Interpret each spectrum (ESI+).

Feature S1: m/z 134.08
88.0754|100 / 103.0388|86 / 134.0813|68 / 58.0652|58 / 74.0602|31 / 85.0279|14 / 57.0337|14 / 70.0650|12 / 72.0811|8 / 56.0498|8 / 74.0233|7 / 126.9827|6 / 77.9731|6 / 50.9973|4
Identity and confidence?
Low-mass fragments fit 103.0388 C4H7O3+, 88.0754 C4H10NO+, 74.0602 C3H8NO+, 74.0233 C2H4NO2+, 72.0811 C4H10N+, 70.0650 C4H8N+, 58.0652 C3H8N+, 57.0337 C3H5O+, 56.0498 C3H6N+. Elutes at 11.7 min.

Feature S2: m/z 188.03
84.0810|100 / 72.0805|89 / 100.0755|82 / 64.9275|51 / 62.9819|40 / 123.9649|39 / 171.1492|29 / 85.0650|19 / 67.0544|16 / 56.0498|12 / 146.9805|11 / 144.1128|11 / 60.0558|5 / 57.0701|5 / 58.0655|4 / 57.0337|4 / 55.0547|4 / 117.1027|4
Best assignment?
No annotation. Elutes at 11.8 min.

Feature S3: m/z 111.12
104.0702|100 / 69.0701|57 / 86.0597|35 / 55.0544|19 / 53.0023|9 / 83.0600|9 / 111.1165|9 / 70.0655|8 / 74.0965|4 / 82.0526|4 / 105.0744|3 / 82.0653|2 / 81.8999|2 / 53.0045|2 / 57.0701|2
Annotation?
No annotation. Elutes at 11.8 min.

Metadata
Organism: Homo sapiens
Acquired on: Q Exactive
Extract: chloroform/methanol/water (1:3:1)
Method: pHILIC, Q Exactive, positive mode MS/MS
Material: urine
Clinical group: resistant hypertension patients
Smoking: ExSmoker
Title: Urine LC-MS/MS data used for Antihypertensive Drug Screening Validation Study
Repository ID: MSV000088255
